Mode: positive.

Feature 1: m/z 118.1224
strong (>30%): 100.1111 [C6H14N+] 72.0807 [C4H10N+] 59.0732 58.0654 [C3H8N+] 45.0340 [C2H5O+] 44.0501 [C2H6N+]
medium (5-30%): 118.1218 [precursor] 74.0962 [C4H12N+] 70.0641 [C4H8N+]
weak (<5%): 56.0499 [C3H6N+]
Annotation: [M+H]+ of C6H15NO, probably N,N-Diethylethanolamine, CCN(CC)CCO. Class: Organonitrogen compounds. (p = 0.80).
Possible structures for C6H15NO [M+H]+ (probability): N,N-Diethylethanolamine, CCN(CC)CCO: 80% | something else: 20%

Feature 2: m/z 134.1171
strong (>30%): 86.0958 [C5H12N+] 64.9272
medium (5-30%): 134.1148 116.1066 [C6H14NO+] 107.0577 106.0640 105.9518 88.0757 [C4H10NO+] 87.1031 72.0800 [C4H10N+]
Annotation: Ion C6H16NO2+, likely [M+H]+ of C6H15NO2; structure open. (p = 0.87).

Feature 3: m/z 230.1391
strong (>30%): 230.1387 [precursor] 124.0870 [C6H10N3+]
medium (5-30%): 172.0858 [C10H10N3+] 149.0820 [C7H9N4+] 107.0574 82.0655 [C5H8N+]
weak (<5%): 213.1154 148.0880 85.0652 43.0549 [C3H7+]
Annotation: Ion formula probably C12H16N5+. (p = 0.62).

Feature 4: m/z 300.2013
strong (>30%): 133.0830 89.0601 [C4H9O2+] 45.0340 [C2H5O+]
medium (5-30%): 210.1841 177.1106 164.8700 140.0703 114.0587 81.0693 [C6H9+] 45.0436
Annotation: [M+NH4]+ of C12H26O7, probably Hexaethylene glycol, OCCOCCOCCOCCOCCOCCO. This scan alone may not settle the call. (p = 0.85).
Possible structures for C12H26O7 [M+NH4]+ (probability): Hexaethylene glycol, OCCOCCOCCOCCOCCOCCO: 85% | something else: 15%

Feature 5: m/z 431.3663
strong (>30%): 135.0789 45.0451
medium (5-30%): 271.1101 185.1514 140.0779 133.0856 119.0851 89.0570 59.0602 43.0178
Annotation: Small ions: 119.0851 C9H11+, 59.0602 C2H7N2+, 43.0178 C2H3O+.

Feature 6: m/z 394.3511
strong (>30%): 280.1214 195.1217 [C8H19O5+] 89.0596 45.0339 [C2H5O+]
medium (5-30%): 350.3122 317.0609 227.2083 177.1094 133.0838 111.1188
Annotation: Ion formula probably C21H48NO5+. This spectrum alone may not be enough to confirm it. (p = 0.74).
Possible structures for C21H44O5 [M+NH4]+ (probability): 2-[2-[2-(2-tridecoxyethoxy)ethoxy]ethoxy]ethanol, CCCCCCCCCCCCCOCCOCCOCCOCCO: 10% | something else: 90%

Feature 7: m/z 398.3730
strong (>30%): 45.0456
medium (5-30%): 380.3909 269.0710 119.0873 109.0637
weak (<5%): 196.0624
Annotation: Tentative formulas, best first: C23H48N3O2+, score 0.26.

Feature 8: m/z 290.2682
strong (>30%): 290.2670 [precursor] 242.2473 [C15H32NO+]
medium (5-30%): 166.0942 118.0844 71.0850 [C5H11+] 60.0457 58.0651 [C3H8N+] 57.0694 [C4H9+] 44.0550 43.0553
Annotation: Ion formula probably C16H36NO3+. (p = 0.83).
Possible structures (probability): 16-hydroxypalmitic acid, O=C(O)CCCCCCCCCCCCCCCO as [M+NH4]+: 22% | hydroxyhexadecanoate, CCCCCCCCCCCCCCC(O)C(=O)O as [M+NH4]+: 8% | N,N-bis(2-hydroxyethyl)dodecan-1-amine oxide, CCCCCCCCCCCC[N+]([O-])(CCO)CCO as [M+H]+: 6% | something else: 64%

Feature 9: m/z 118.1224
strong (>30%): 100.1118 [C6H14N+] 72.0807 [C4H10N+] 59.0731 58.0655 [C3H8N+] 45.0339 [C2H5O+] 44.0502 [C2H6N+]
medium (5-30%): 118.1228 [precursor] 74.0969 [C4H12N+] 46.0656 [C2H8N+]
Annotation: [M+H]+ of C6H15NO, probably N,N-Diethylethanolamine, CCN(CC)CCO. Class: Organonitrogen compounds. (p = 0.80).
Possible structures for C6H15NO [M+H]+ (probability): N,N-Diethylethanolamine, CCN(CC)CCO: 80% | something else: 20%

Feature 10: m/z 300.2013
strong (>30%): 133.0853 [C6H13O3+] 89.0598 [C4H9O2+] 45.0345 [C2H5O+]
medium (5-30%): 283.1739 [C12H27O7+] 239.1447 210.1850 123.0777 122.1036 115.0566 43.0542 [C3H7+]
Annotation: [M+NH4]+ of C12H26O7, probably Hexaethylene glycol, OCCOCCOCCOCCOCCOCCO. (p = 0.87).
Possible structures for C12H26O7 [M+NH4]+ (probability): Hexaethylene glycol, OCCOCCOCCOCCOCCOCCO: 87% | something else: 13%

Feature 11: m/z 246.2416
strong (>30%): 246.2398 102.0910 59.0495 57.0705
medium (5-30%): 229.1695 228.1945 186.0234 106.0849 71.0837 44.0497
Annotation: Small ions: 59.0495 C3H7O+, 57.0705 C4H9+, 44.0497 C2H6N+. Tentative formulas, best first: C14H32NO2+, score 0.43.

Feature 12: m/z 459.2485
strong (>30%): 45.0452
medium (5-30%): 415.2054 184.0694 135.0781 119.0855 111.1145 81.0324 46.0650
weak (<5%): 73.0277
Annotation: Small ions: 119.0855 C9H11+, 46.0650 C2H8N+.

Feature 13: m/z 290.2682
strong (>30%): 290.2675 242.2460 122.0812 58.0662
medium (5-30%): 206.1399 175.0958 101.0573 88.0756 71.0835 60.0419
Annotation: Ion formula probably C16H36NO3+.

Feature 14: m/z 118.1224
strong (>30%): 100.1121 [C6H14N+] 72.0811 [C4H10N+] 59.0733 58.0658 [C3H8N+] 44.0501 [C2H6N+]
medium (5-30%): 118.1218 [precursor] 74.0968 [C4H12N+] 46.0663 45.0337 [C2H5O+]
Annotation: [M+H]+ of C6H15NO, probably N,N-Diethylethanolamine, CCN(CC)CCO. Class: Organonitrogen compounds. (p = 0.80).
Possible structures for C6H15NO [M+H]+ (probability): N,N-Diethylethanolamine, CCN(CC)CCO: 80% | something else: 20%

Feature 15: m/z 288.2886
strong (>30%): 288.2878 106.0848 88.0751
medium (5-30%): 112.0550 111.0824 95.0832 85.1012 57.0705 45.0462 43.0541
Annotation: Composition C17H38NO2+; not identified further.

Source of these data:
Organism or sample type: Homo sapiens
MS platform: 6545 Q-TOF LC/MS
Project: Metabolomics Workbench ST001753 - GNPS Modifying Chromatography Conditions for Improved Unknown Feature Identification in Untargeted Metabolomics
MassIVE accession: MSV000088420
